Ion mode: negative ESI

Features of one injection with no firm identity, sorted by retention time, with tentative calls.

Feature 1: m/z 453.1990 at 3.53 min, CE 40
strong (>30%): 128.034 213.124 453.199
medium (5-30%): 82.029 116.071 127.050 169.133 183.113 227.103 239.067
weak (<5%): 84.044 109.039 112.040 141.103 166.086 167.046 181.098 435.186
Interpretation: Probably not a sample metabolite as such: magnesium adduct ion, MgC18H36NO8Cl-. (p = 0.52)

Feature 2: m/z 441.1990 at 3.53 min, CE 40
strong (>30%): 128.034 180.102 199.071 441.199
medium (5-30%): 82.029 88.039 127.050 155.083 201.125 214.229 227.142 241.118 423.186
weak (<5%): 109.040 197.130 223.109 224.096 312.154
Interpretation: Ion C19H29N4O8-, likely [M-H]- of C19H30N4O8; structure open. Class: Polypeptides. (p = 0.89).
Annotated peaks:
  82.029 C4H4NO-
  88.039 C3H6NO2-
  127.050 C5H7N2O2-
  128.034 C5H6NO3-
  180.102 C10H14NO2-
  199.071 C8H11N2O4-
  227.142 C16H19O-
  241.118 C11H17N2O4-
  423.186 C19H27N4O7- (loss of H2O)
  441.199 C19H29N4O8- precursor
Ranked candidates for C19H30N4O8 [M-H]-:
  CC(C)CC(NC(=O)C(CCC(=O)O)NC(=O)C1CCC(=O)N1)C(=O)NC(C)C(=O)O (in silico) 10%
  not listed 90%

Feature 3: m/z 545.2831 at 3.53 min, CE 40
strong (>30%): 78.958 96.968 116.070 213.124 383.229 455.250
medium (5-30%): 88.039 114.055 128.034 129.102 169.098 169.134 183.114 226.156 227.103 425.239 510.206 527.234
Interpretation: Ion C24H41N4O10-, likely [M-H]- of C24H42N4O10; structure open. (p = 0.88).
Annotated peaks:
  88.039 C3H6NO2-
  114.055 C5H8NO2-
  116.070 C5H10NO2-
  128.034 C5H6NO3-
  129.102 C6H13N2O-
  169.098 C8H13N2O2-
  169.134 C9H17N2O-
  183.114 C9H15N2O2-
  213.124 C10H17N2O3-
  227.103 C10H15N2O4-
  383.229 C18H31N4O5-
  425.239 C20H33N4O6-
  455.250 C21H35N4O7- (loss of C3H6O3)

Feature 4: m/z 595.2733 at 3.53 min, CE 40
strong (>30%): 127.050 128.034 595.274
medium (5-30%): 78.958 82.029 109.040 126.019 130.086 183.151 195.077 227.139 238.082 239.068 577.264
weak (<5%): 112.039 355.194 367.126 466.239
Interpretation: Fragments with one fitting formula: 128.034 C5H6NO3-, 126.019 C5H4NO3-, 82.029 C4H4NO-. No formula scored well. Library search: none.

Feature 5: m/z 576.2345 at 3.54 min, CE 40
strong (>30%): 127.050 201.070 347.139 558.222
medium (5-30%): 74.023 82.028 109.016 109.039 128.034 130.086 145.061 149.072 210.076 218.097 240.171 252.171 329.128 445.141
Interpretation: Precursor loses H2O to 558.222. Fragments with one fitting formula: 128.034 C5H6NO3-, 74.023 C2H4NO2-. Candidate ion formulas, none certain: C31H34N3O8-, score 0.25. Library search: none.

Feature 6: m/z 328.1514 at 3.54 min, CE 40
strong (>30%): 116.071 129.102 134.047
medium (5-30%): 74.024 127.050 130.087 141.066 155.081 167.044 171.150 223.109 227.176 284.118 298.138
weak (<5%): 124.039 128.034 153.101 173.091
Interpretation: Ion formula probably C14H22N3O6-. Another ion of the same compound would help confirm this. (p = 0.72) The spectrum may be mixed.
Annotated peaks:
  74.024 C2H4NO2-
  116.071 C5H10NO2-
  124.039 C6H6NO2-
  127.050 C5H7N2O2-
  128.034 C5H6NO3-
  129.102 C6H13N2O-
  130.087 C6H12NO2-
  141.066 C6H9N2O2-
  153.101 C8H13N2O-
  155.081 C7H11N2O2-
  167.044 C7H7N2O3-
  171.150 C9H19N2O-
  173.091 C7H13N2O3-
  223.109 C11H15N2O3-
  298.138 C13H20N3O5- (loss of CH2O)

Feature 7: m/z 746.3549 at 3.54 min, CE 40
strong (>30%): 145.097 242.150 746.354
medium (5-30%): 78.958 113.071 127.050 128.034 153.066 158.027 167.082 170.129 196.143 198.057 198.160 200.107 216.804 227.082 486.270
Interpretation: Tentatively CSCCC(NC(=O)C(N)CCC(=O)O)C(=O)N1CCCC1C(=O)NC(Cc1ccccc1)C(=O)N1CCCC1C(=O)NC(CCCCN)C(=O)O or a related isomer (C35H53N7O9S, [M-H]-). Class: Polypeptides. (p = 0.52).
Annotated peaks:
  113.071 C5H9N2O-
  127.050 C5H7N2O2-
  128.034 C5H6NO3-
  145.097 C6H13N2O2-
  153.066 C7H9N2O2-
  158.027 C6H8NO2S-
  167.082 C8H11N2O2-
  170.129 C8H16N3O-
  196.143 C10H18N3O-
  198.160 C10H20N3O-
  200.107 C13H14NO-
  746.354 C35H52N7O9S- precursor
Ranked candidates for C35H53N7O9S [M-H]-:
  CSCCC(NC(=O)C(N)CCC(=O)O)C(=O)N1CCCC1C(=O)NC(Cc1ccccc1)C(=O)N1CCCC1C(=O)NC(CCCCN)C(=O)O 35%
  not listed 65%

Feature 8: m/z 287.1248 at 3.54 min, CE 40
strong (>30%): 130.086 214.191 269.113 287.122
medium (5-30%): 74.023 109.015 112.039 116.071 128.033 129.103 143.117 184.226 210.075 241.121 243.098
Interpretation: Ion formula probably C12H19N2O6-. A better scan would help confirm this. (p = 0.78).
Annotated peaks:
  74.023 C2H4NO2-
  112.039 C5H6NO2-
  116.071 C5H10NO2-
  129.103 C6H13N2O-
  130.086 C6H12NO2-
  143.117 C7H15N2O-
  210.075 C10H12NO4- (loss of C2H7NO2)
  243.098 C10H15N2O5- (loss of C2H4O)
  269.113 C12H17N2O5- (loss of H2O)
  287.122 C12H19N2O6- precursor

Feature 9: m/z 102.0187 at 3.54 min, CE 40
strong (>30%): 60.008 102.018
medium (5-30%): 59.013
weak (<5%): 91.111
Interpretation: Ion formula probably C3H4NO3-. (p = 0.83).
Annotated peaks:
  59.013 C2H3O2- (loss of HNCO)
  60.008 CH2NO2- (loss of C2H2O)
  102.018 C3H4NO3- precursor

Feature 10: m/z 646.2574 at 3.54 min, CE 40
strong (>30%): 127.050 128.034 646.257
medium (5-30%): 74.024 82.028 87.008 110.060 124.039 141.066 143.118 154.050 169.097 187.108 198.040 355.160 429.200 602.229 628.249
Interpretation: Fragments with one fitting formula: 128.034 C5H6NO3-, 87.008 C3H3O3-, 74.024 C2H4NO2-. Possible markers: 74.024 (glycinate). No formula scored well. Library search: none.

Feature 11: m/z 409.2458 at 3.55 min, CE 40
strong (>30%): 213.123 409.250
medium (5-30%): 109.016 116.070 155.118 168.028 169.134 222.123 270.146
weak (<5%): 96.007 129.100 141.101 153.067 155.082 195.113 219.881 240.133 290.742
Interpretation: Fragments with one fitting formula: 116.070 C5H10NO2-. Candidate ion formulas, none certain: C20H33N4O5-, score 0.22. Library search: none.

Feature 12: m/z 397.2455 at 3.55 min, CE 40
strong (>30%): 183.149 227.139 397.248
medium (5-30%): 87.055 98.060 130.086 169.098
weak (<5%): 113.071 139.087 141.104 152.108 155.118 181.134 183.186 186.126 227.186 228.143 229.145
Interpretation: Fragments with one fitting formula: 155.118 C8H15N2O-, 152.108 C9H14NO-, 139.087 C7H11N2O-, 87.055 C3H7N2O-. Candidate ion formulas, none certain: C19H33N4O5-, score 0.19. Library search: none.

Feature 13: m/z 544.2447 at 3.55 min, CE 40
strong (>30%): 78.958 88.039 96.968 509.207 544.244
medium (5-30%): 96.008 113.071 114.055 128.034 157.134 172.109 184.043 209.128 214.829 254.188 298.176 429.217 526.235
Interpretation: Fragments with one fitting formula: 113.071 C5H9N2O-, 96.008 C4H2NO2-, 88.039 C3H6NO2-. No formula scored well. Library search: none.

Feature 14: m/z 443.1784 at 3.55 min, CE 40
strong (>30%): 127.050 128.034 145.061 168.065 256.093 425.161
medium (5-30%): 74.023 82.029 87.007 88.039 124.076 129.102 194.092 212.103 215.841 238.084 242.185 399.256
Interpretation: Probably not a sample metabolite as such: magnesium adduct ion, MgC16H34NO9Cl-. (p = 0.53)

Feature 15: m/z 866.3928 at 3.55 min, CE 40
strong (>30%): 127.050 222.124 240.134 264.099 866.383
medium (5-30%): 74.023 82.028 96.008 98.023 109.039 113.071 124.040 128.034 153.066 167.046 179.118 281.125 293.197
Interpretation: Fragments with one fitting formula: 109.039 C5H5N2O-, 74.023 C2H4NO2-. No formula scored well. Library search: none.
